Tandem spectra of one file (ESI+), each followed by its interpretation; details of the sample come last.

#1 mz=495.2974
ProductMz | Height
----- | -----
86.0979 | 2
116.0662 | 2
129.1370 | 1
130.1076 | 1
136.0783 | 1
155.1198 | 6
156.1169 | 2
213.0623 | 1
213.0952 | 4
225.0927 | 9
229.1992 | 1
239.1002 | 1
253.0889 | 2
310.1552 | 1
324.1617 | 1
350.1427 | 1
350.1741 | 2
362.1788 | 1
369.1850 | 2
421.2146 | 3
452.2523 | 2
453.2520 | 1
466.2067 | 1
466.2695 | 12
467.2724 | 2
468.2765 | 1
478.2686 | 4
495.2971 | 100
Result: C28H39N4O4+; most likely C28H38N4O4 as [M+H]+. No structure assigned. (p = 0.90). RT = 3.7 min.
Structure candidates for C28H38N4O4 [M+H]+, most likely first: O=C1CC2NCCCNCCCCN(CCCN1)C(=O)CCc1ccc(O)c(c1)Oc1ccc2cc1 (in silico): 0.08; O=C1CC2NCCCNCCCCN(CCCN1)C(=O)C(Cc1ccc(O)cc1)c1cc2ccc1O (in silico): 0.03; not listed: 0.89
Peaks: m/z 495.2971 C28H39N4O4+ (precursor); m/z 478.2686 C28H36N3O4+ (NH3 lost); m/z 466.2695 C27H36N3O4+ (CH3N lost); m/z 453.2520 C25H33N4O4+ (C3H6 lost); m/z 452.2523 C26H34N3O4+ (C2H5N lost); m/z 421.2146 C25H29N2O4+ (C3H10N2 lost); m/z 369.1850 C26H25O2+ (C2H14N4O2 lost); m/z 350.1741 C22H24NO3+ (C6H15N3O lost); m/z 324.1617 C20H22NO3+ (C8H17N3O lost); m/z 310.1552 C18H20N3O2+ (C10H19NO2 lost); m/z 225.0927 C15H13O2+; m/z 213.0623 C7H9N4O4+; m/z 86.0979 C5H12N+

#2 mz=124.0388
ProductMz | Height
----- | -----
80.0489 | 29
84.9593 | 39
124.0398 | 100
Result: C6H6NO2+; most likely C6H5NO2 as [M+H]+. No structure assigned. RT = 5.3 min

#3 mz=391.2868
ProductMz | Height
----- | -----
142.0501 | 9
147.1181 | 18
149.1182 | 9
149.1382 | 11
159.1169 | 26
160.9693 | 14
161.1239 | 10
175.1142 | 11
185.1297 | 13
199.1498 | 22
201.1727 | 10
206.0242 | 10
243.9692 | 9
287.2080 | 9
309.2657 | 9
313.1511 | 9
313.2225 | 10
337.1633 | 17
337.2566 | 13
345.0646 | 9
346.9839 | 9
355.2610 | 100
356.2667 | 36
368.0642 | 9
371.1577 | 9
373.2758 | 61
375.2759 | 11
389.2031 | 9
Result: C24H39O4+; most likely C24H38O4 as [M+H]+. No structure assigned. Class: Steroids and steroid derivatives. (p = 0.77). RT = 6.0 min.
Peaks: m/z 373.2758 C24H37O3+ (H2O lost); m/z 355.2610 C24H35O2+ (2 H2O lost); m/z 199.1498 C15H19+ (C9H20O4 lost); m/z 159.1169 C12H15+; m/z 149.1182 C7H17O3+; m/z 147.1181 C11H15+

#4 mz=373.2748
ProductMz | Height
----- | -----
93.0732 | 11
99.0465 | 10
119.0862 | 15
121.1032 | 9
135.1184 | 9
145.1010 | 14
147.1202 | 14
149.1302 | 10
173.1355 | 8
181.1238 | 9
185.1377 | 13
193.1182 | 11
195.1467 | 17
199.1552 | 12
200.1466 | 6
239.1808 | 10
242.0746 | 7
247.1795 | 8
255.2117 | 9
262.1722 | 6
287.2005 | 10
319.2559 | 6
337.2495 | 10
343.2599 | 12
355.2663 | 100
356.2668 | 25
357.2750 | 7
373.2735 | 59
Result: Ion formula C24H37O3+; adduct and structure open. RT = 6.2 min

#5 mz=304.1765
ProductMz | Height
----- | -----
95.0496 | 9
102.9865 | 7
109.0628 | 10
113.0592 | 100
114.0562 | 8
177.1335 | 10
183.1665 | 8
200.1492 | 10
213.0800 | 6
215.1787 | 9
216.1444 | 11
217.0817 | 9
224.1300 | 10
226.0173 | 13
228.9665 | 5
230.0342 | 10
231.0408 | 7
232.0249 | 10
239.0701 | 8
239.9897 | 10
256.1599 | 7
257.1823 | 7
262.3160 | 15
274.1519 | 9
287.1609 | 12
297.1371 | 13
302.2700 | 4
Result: Ion formula C14H26NO6+; adduct and structure open. A better scan would help confirm this. RT = 6.4 min

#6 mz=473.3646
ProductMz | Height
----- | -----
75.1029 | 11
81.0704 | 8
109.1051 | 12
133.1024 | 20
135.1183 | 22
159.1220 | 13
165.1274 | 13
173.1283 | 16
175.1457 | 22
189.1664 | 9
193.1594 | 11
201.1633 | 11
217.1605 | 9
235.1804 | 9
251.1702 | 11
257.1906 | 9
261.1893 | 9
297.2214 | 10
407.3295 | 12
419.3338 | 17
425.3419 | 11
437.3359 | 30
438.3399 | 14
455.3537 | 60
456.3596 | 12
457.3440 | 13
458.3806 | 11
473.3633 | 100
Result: Ion formula C30H49O4+; adduct and structure open. RT = 6.7 min

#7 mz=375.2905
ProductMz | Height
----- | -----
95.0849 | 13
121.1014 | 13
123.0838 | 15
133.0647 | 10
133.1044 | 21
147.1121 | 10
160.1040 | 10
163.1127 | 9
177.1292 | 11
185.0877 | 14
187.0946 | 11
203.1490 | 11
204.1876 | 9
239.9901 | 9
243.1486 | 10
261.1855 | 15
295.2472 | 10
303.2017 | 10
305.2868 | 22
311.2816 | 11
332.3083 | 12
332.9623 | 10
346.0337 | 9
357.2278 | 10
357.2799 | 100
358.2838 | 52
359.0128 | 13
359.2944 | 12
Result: Ion formula C24H39O3+; adduct and structure open. RT = 7.0 min

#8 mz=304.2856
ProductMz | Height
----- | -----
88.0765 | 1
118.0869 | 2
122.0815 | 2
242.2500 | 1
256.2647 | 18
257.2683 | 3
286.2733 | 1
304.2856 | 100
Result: Tentatively N,N-bis(2-hydroxyethyl)tridecan-1-amine oxide, CCCCCCCCCCCCC[N+]([O-])(CCO)CCO or a related isomer (C17H37NO3, [M+H]+). Class: Organonitrogen compounds. (p = 0.52). RT = 7.0 min.
Structure candidates for C17H37NO3 [M+H]+, most likely first: N,N-bis(2-hydroxyethyl)tridecan-1-amine oxide, CCCCCCCCCCCCC[N+]([O-])(CCO)CCO: 0.40; not listed: 0.60
Peaks: m/z 304.2856 C17H38NO3+ (precursor); m/z 286.2733 C17H36NO2+ (H2O lost); m/z 256.2647 C16H34NO+ (CH4O2 lost); m/z 122.0815 C4H12NO3+ (C13H26 lost); m/z 118.0869 C5H12NO2+ (C12H26O lost)

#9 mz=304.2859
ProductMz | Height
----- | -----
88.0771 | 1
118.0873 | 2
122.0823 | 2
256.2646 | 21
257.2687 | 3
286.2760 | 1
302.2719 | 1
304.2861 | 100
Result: Tentatively N,N-bis(2-hydroxyethyl)tridecan-1-amine oxide, CCCCCCCCCCCCC[N+]([O-])(CCO)CCO or a related isomer (C17H37NO3, [M+H]+). Class: Organonitrogen compounds. (p = 0.52). RT = 7.1 min.
Structure candidates for C17H37NO3 [M+H]+, most likely first: N,N-bis(2-hydroxyethyl)tridecan-1-amine oxide, CCCCCCCCCCCCC[N+]([O-])(CCO)CCO: 0.40; not listed: 0.60
Peaks: m/z 304.2861 C17H38NO3+ (precursor); m/z 286.2760 C17H36NO2+ (H2O lost); m/z 256.2646 C16H34NO+ (CH4O2 lost); m/z 122.0823 C4H12NO3+ (C13H26 lost); m/z 118.0873 C5H12NO2+ (C12H26O lost)

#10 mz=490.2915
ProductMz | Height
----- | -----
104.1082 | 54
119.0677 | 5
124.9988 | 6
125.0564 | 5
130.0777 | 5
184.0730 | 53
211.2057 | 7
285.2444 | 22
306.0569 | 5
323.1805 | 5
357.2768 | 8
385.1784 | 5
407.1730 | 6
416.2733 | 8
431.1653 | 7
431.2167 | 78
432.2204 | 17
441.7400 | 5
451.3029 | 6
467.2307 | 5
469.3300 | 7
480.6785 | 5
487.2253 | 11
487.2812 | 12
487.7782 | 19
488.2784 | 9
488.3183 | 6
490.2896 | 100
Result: Probably LPC 14:0, C22H46NO7P, as [M+Na]+. (p = 0.88). RT = 7.5 min.
Peaks: m/z 490.2896 C22H46NNaO7P+ (precursor); m/z 431.2167 C19H37NaO7P+ (C3H9N lost); m/z 285.2444 C17H33O3+; m/z 211.2057 C14H27O+; m/z 125.0564 C5H10NaO2+; m/z 104.1082 C5H14NO+

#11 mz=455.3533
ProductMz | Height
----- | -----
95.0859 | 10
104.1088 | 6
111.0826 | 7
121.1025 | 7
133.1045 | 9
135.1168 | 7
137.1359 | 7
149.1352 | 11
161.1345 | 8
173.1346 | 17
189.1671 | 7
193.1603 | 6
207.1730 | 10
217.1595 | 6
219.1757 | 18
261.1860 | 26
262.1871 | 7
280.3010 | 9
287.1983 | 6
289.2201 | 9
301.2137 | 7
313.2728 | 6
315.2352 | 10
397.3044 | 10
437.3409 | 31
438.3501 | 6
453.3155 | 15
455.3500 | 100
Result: Ion formula C30H47O3+; adduct and structure open. RT = 8.7 min

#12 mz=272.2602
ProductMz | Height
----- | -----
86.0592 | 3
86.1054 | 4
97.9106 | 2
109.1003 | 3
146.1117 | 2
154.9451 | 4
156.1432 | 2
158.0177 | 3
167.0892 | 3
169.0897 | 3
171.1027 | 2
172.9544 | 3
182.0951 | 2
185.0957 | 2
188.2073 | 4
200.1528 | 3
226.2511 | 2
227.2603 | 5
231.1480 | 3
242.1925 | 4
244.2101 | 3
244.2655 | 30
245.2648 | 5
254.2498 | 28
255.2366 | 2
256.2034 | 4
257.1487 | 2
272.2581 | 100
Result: Ion formula probably C16H34NO2+. (p = 0.84). RT = 8.8 min.
Peaks: m/z 272.2581 C16H34NO2+ (precursor); m/z 254.2498 C16H32NO+ (H2O lost); m/z 244.2655 C15H34NO+ (CO lost); m/z 109.1003 C8H13+ (C8H21NO2 lost); m/z 86.0592 C4H8NO+ (C12H26O lost)

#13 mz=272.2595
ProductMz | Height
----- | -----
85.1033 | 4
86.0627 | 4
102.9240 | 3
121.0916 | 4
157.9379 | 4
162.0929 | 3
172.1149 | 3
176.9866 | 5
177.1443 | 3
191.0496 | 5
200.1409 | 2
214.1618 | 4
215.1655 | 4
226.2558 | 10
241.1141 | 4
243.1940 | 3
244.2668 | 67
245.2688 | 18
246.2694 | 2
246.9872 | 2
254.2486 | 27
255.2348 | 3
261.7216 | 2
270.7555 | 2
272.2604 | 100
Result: Ion formula C16H34NO2+; adduct and structure open. A better scan would help confirm this. RT = 8.8 min

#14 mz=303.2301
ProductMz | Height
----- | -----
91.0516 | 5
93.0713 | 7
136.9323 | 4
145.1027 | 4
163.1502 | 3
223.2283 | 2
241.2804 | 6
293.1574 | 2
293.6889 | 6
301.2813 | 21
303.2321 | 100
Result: Ion formula C18H32NaO2+; adduct and structure open. This ion alone may not settle the call. RT = 10.3 min

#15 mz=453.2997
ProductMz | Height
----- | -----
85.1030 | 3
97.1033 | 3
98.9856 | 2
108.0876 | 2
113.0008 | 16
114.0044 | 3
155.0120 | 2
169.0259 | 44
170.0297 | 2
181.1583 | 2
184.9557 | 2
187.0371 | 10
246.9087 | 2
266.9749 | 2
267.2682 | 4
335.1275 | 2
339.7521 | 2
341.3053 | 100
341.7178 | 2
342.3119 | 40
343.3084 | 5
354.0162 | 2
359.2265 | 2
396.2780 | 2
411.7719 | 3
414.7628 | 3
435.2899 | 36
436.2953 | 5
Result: Tentatively CCCCCCCCCCCCCCCCCC(=O)OCC(O)COP(=O)(O)OC or a related isomer (C22H45O7P, [M+H]+). Class: Glycerophospholipids. (p = 0.52). RT = 10.4 min.
Structure candidates for C22H45O7P [M+H]+, most likely first: CCCCCCCCCCCCCCCCCC(=O)OCC(O)COP(=O)(O)OC: 0.37; CCCCCCCCCCCCCCCCCC(=O)OC(CO)COP(=O)(O)OC (in silico): 0.03; not listed: 0.60
Peaks: m/z 435.2899 C22H44O6P+ (H2O lost); m/z 341.3053 C21H41O3+ (CH5O4P lost); m/z 267.2682 C18H35O+ (C4H11O6P lost); m/z 187.0371 C4H12O6P+; m/z 169.0259 C4H10O5P+; m/z 113.0008 CH6O4P+

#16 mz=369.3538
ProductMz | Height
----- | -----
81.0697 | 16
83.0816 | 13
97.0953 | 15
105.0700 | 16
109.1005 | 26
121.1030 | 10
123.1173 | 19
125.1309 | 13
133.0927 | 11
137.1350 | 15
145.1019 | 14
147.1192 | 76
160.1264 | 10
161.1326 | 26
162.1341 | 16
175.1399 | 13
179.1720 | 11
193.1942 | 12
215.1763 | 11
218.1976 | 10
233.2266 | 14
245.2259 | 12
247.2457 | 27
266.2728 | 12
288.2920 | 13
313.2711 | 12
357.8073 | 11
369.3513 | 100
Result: Ion formula C27H45+; adduct and structure open. A better scan would help confirm this. RT = 10.7 min

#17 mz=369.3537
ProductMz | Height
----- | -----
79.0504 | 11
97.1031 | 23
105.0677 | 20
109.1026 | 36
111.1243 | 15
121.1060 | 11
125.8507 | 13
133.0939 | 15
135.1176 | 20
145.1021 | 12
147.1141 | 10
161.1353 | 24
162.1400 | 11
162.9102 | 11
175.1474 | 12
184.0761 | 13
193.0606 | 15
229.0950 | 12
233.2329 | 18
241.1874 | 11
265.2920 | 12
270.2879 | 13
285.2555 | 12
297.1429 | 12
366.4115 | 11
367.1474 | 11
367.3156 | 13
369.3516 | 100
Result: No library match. No formula scored well. Fragments with one fitting formula: 145.1021 C11H13+, 135.1176 C10H15+, 109.1026 C8H13+. RT = 10.8 min

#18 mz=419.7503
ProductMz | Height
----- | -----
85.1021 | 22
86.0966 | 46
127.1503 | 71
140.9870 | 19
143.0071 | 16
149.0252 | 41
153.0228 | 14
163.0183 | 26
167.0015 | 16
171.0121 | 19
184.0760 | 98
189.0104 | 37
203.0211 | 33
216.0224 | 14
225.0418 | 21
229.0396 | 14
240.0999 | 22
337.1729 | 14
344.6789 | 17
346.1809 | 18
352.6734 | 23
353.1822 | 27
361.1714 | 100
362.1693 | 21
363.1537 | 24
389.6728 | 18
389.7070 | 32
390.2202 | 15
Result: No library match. No formula scored well. Fragments with one fitting formula: 86.0966 C5H12N+, 85.1021 C6H13+. RT = 12.3 min

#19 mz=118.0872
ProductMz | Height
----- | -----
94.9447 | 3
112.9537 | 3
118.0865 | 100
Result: Ion formula probably C5H12NO2+. A better scan would help confirm this. RT = 13.0 min

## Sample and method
Organism: Mus musculus
Instrument: Bruker impact HD (Q-TOF)
Preparation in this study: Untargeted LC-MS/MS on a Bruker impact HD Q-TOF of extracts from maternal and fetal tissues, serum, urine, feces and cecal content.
Sample metadata: material: colon; time: embryonic day 17.5
Dataset: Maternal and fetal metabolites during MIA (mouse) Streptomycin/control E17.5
Tags: microbiome, fetomaternal, pregnancy, antibiotics
